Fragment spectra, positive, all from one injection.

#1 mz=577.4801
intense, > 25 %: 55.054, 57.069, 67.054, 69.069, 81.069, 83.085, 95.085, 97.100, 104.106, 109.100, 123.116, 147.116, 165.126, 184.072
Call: Low-mass fragments fit 165.126 C11H17O+, 147.116 C11H15+, 123.116 C9H15+, 109.100 C8H13+, 104.106 C5H14NO+, 97.100 C7H13+, 95.085 C7H11+, 83.085 C6H11+, 81.069 C6H9+, 69.069 C5H9+, 67.054 C5H7+, 57.069 C4H9+, 55.054 C4H7+. Often a marker: 104.106 (choline); isomers are possible. tR 834 s.

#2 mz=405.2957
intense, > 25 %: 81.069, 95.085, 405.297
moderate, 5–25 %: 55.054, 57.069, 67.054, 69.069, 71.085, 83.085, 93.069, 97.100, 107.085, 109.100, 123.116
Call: Low-mass fragments fit 123.116 C9H15+, 109.100 C8H13+, 107.085 C8H11+, 97.100 C7H13+, 95.085 C7H11+, 93.069 C7H9+, 83.085 C6H11+, 81.069 C6H9+, 71.085 C5H11+, 69.069 C5H9+, 67.054 C5H7+, 57.069 C4H9+, 55.054 C4H7+. Ranked ion formulas (unconfirmed): C23H42NaO4+ 0.14. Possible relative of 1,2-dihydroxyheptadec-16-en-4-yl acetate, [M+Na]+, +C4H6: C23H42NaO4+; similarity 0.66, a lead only. tR 834 s.

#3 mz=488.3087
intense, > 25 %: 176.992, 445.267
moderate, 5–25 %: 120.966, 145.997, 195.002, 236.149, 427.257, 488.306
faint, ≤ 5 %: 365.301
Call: The ion is C23H48NNaO6P+. tR 834 s.

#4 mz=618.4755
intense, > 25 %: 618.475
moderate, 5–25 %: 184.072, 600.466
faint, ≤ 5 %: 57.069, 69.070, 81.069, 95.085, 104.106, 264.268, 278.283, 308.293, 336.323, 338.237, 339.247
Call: Low-mass fragments fit 104.106 C5H14NO+, 95.085 C7H11+, 81.069 C6H9+, 69.070 C5H9+, 57.069 C4H9+. tR 834 s.

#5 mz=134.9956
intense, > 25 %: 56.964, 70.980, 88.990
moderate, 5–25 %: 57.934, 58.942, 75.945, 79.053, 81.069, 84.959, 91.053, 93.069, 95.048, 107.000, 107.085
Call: Likely calcium adduct ion: CaC2H7O4+. (p = 0.93). tR 834 s.

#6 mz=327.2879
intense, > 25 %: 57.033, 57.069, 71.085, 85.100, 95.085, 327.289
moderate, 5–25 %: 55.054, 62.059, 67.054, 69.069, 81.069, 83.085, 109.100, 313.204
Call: Tentatively the lipid MG 17:0 (C20H40O4, [M+H-H2O]+). (p = 0.66). tR 835 s.
Peaks: 327.289 precursor; 109.100 C8H13+; 95.085 C7H11+; 85.100 C6H13+; 83.085 C6H11+; 81.069 C6H9+; 71.085 C5H11+; 69.069 C5H9+; 67.054 C5H7+; 57.069 C4H9+; 57.033 C3H5O+; 55.054 C4H7+

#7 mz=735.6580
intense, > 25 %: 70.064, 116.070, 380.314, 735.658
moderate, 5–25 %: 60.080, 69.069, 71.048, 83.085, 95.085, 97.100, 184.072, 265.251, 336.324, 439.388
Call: Ranked ion formulas (unconfirmed): C45H87N2O5+ 0.81. Under C45H87N2O5+: fragments: 336.324 C22H42NO+, 265.251 C18H33O+, 116.070 C5H10NO2+, 97.100 C7H13+, 95.085 C7H11+, 83.085 C6H11+, 71.048 C4H7O+, 70.064 C4H8N+, 69.069 C5H9+, 60.080 C3H10N+. tR 835 s.

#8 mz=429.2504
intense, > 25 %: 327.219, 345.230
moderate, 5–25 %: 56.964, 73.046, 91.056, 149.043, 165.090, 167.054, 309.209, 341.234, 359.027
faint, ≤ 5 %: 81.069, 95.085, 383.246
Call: Likely metal adduct ion. This scan alone may not settle the call. (p = 0.71). tR 835 s.

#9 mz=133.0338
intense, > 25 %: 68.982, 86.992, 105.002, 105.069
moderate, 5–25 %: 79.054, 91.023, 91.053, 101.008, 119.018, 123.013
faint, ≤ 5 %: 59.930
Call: Likely magnesium adduct ion: MgC3H9O4+. (p = 0.97). tR 835 s.

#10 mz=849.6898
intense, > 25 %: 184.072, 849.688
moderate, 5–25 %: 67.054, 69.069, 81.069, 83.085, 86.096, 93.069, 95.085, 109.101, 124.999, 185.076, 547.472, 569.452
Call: Low-mass fragments fit 109.101 C8H13+, 95.085 C7H11+, 93.069 C7H9+, 86.096 C5H12N+, 83.085 C6H11+, 81.069 C6H9+, 69.069 C5H9+, 67.054 C5H7+. tR 836 s.

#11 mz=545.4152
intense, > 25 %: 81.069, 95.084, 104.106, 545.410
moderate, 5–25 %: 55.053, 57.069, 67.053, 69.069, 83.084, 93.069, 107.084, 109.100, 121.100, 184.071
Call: Low-mass fragments fit 121.100 C9H13+, 83.084 C6H11+, 81.069 C6H9+, 69.069 C5H9+, 67.053 C5H7+, 57.069 C4H9+, 55.053 C4H7+. tR 836 s.

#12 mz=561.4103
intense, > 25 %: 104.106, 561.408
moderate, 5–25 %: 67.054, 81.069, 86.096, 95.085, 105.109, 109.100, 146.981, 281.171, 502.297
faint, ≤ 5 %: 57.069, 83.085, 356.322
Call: Low-mass fragments fit 109.100 C8H13+, 104.106 C5H14NO+, 95.085 C7H11+, 86.096 C5H12N+, 83.085 C6H11+, 81.069 C6H9+, 67.054 C5H7+, 57.069 C4H9+. Often a marker: 104.106 (choline); isomers are possible. tR 837 s.

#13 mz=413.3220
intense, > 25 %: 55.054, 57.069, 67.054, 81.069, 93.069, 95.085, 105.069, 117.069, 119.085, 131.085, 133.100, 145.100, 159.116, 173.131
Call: Low-mass fragments fit 173.131 C13H17+, 159.116 C12H15+, 145.100 C11H13+, 133.100 C10H13+, 131.085 C10H11+, 119.085 C9H11+, 117.069 C9H9+, 105.069 C8H9+, 95.085 C7H11+, 93.069 C7H9+, 81.069 C6H9+, 67.054 C5H7+, 57.069 C4H9+, 55.054 C4H7+. tR 837 s.

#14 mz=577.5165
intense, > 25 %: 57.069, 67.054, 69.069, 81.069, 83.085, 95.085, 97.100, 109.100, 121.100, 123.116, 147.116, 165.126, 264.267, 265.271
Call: Tentative composition C37H69O4+. tR 837 s.
Peaks: 165.126 C11H17O+; 147.116 C11H15+; 123.116 C9H15+; 121.100 C9H13+; 109.100 C8H13+; 97.100 C7H13+; 95.085 C7H11+; 83.085 C6H11+; 81.069 C6H9+; 69.069 C5H9+; 67.054 C5H7+; 57.069 C4H9+

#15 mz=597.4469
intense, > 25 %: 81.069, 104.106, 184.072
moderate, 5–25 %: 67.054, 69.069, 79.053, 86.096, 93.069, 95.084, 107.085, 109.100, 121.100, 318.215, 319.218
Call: Low-mass fragments fit 121.100 C9H13+, 109.100 C8H13+, 107.085 C8H11+, 104.106 C5H14NO+, 95.084 C7H11+, 93.069 C7H9+, 86.096 C5H12N+, 81.069 C6H9+, 79.053 C6H7+, 69.069 C5H9+, 67.054 C5H7+. Often a marker: 104.106 (choline); isomers are possible. tR 838 s.

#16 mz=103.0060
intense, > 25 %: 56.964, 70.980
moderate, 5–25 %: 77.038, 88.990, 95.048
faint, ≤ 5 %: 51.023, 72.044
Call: Likely calcium adduct ion: CaC2H7O2+. (p = 0.65). tR 838 s.

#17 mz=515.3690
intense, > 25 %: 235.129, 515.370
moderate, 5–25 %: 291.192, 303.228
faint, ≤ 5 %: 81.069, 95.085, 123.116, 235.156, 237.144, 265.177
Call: Ranked ion formulas (unconfirmed): C30H52NaO5+ 0.15. tR 838 s.

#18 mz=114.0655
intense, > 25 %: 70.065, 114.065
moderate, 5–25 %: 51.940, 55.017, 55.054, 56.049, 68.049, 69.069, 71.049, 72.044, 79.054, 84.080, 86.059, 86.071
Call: Likely formula C4H7N3O ([M+H]+, ion C4H8N3O+). tR 838 s.

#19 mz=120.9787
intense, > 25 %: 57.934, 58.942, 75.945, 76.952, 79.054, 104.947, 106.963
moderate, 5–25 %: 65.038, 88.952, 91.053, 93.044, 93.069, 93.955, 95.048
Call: Likely inorganic or metal-containing ion. (p = 0.80). tR 838 s.

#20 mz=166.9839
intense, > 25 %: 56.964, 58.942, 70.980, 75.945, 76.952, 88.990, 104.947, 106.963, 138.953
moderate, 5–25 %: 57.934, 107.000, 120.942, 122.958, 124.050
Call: Likely inorganic or metal-containing ion. (p = 0.80). tR 839 s.

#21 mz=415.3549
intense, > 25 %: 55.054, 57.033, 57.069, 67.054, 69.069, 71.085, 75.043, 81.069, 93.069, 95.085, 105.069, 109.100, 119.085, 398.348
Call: [M+H]+ of C28H46O2; best candidate, uncertain: Cholesterol Formate, CC(C)CCCC(C)C1CCC2C3CC=C4CC(OC=O)CCC4(C)C3CCC12C. (p = 0.64). tR 839 s.
Peaks: 119.085 C9H11+; 109.100 C8H13+; 105.069 C8H9+; 95.085 C7H11+; 93.069 C7H9+; 81.069 C6H9+; 75.043 C3H7O2+; 71.085 C5H11+; 69.069 C5H9+; 67.054 C5H7+; 57.069 C4H9+; 57.033 C3H5O+; 55.054 C4H7+
Structure candidates for C28H46O2 [M+H]+, most likely first: Cholesterol Formate, CC(C)CCCC(C)C1CCC2C3CC=C4CC(OC=O)CCC4(C)C3CCC12C 0.64; CC(=O)OC1CCC2(C)C(=CCC3C4CCC(C(C)CCCC(C)C)C4CCC32)C1 0.07; 4alpha-formyl-5alpha-cholest-7-en-3beta-ol, CC(C)CCCC(C)C1CCC2C3=CCC4C(C=O)C(O)CCC4(C)C3CCC21C 0.04; other 0.25

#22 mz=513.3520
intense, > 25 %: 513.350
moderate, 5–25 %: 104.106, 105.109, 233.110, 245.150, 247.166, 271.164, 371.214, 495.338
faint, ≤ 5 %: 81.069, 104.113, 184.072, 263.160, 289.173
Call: Low-mass fragments fit 104.106 C5H14NO+, 81.069 C6H9+. Often a marker: 104.106 (choline); isomers are possible. tR 839 s.

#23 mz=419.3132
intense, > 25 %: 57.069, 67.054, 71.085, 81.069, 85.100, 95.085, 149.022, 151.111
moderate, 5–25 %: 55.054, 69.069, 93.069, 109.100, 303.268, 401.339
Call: Tentative composition C26H43O4+. (p = 0.84). tR 839 s.
Peaks: 151.111 C10H15O+; 149.022 C8H5O3+; 109.100 C8H13+; 95.085 C7H11+; 93.069 C7H9+; 85.100 C6H13+; 81.069 C6H9+; 71.085 C5H11+; 69.069 C5H9+; 67.054 C5H7+; 57.069 C4H9+; 55.054 C4H7+

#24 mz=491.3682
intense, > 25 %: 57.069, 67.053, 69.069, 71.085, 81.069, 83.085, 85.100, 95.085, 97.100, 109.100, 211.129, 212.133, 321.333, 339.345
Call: Low-mass fragments fit 109.100 C8H13+, 97.100 C7H13+, 95.085 C7H11+, 85.100 C6H13+, 83.085 C6H11+, 81.069 C6H9+, 71.085 C5H11+, 69.069 C5H9+, 67.053 C5H7+, 57.069 C4H9+. tR 840 s.

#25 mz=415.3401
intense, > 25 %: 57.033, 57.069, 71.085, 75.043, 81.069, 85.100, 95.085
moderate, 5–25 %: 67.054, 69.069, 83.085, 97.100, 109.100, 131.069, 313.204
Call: Likely formula C24H46O5 ([M+H]+, ion C24H47O5+). Class: Glycerolipids. (p = 0.92). tR 841 s.
Peaks: 131.069 C6H11O3+; 109.100 C8H13+; 97.100 C7H13+; 95.085 C7H11+; 85.100 C6H13+; 83.085 C6H11+; 81.069 C6H9+; 75.043 C3H7O2+; 71.085 C5H11+; 69.069 C5H9+; 67.054 C5H7+; 57.069 C4H9+; 57.033 C3H5O+

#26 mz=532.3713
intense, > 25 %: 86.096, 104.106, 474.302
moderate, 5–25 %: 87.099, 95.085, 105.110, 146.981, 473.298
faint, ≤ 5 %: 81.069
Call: Tentatively the lipid LPC O-18:0 (C26H56NO6P, [M+Na]+). (p = 0.68). tR 842 s.
Peaks: 146.981 C2H5NaO4P+; 104.106 C5H14NO+; 95.085 C7H11+; 86.096 C5H12N+; 81.069 C6H9+

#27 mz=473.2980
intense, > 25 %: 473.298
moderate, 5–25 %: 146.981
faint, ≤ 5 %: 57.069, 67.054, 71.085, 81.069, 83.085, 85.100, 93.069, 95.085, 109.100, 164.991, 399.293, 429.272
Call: Tentative composition C23H47NaO6P+. (p = 0.51). tR 842 s.
Peaks: 473.298 precursor; 164.991 C2H7NaO5P+; 146.981 C2H5NaO4P+; 109.100 C8H13+; 95.085 C7H11+; 93.069 C7H9+; 85.100 C6H13+; 83.085 C6H11+; 81.069 C6H9+; 71.085 C5H11+; 67.054 C5H7+; 57.069 C4H9+

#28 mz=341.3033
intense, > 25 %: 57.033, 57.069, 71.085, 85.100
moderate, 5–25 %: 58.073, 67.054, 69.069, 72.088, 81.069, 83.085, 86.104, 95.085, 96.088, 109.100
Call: Likely the lipid MG 18:0 (C21H42O4, [M+H-H2O]+). (p = 0.79). tR 842 s.
Peaks: 109.100 C8H13+; 95.085 C7H11+; 85.100 C6H13+; 83.085 C6H11+; 81.069 C6H9+; 71.085 C5H11+; 69.069 C5H9+; 67.054 C5H7+; 57.069 C4H9+; 57.033 C3H5O+

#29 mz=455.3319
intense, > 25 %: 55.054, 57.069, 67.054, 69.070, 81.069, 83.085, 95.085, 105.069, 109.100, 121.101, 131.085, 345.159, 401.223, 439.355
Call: Low-mass fragments fit 131.085 C10H11+, 121.101 C9H13+, 109.100 C8H13+, 105.069 C8H9+, 95.085 C7H11+, 83.085 C6H11+, 81.069 C6H9+, 69.070 C5H9+, 67.054 C5H7+, 57.069 C4H9+, 55.054 C4H7+. tR 843 s.

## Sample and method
Source: Homo sapiens
Mass spectrometer: Orbitrap Fusion Lumos
Study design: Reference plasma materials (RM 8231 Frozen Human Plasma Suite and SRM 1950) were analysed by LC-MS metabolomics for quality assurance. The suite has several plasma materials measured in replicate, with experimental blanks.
Group: suite 1 material B
Material: plasma (NIST RM 8231 suite)
Extract: cold ethanol protein precipitation
Method: C18 HSS T3, positive mode
Dataset: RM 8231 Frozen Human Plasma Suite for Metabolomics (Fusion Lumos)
